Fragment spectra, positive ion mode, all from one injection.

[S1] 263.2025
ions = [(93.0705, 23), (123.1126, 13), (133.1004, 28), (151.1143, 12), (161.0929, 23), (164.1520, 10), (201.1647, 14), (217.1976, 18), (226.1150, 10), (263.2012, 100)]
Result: Best ion formula, uncertain: C17H27O2+. Retention 6.8 min.

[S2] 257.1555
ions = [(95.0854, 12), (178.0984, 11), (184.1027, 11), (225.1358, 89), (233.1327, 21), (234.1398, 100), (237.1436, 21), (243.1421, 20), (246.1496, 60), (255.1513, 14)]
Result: Low-mass fragments fit 95.0854 C7H11+. Retention 6.8 min.

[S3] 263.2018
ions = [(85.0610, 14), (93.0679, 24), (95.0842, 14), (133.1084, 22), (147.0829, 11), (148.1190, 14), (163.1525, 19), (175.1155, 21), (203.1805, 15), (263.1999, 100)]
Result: The ion is C17H27O2+. Retention 6.9 min.

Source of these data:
Source: Mus musculus
Mass spectrometer: maXis
Sample: antibiotics: none; time: 11 months; material: feces; genotype: Iga knockout; treatment: high-fat diet; extract: ethanol-water (9:1); health: obese no IgA; strain: C57Bl/6; method: reverse phase C18, ESI positive, maXis Impact HD
Title: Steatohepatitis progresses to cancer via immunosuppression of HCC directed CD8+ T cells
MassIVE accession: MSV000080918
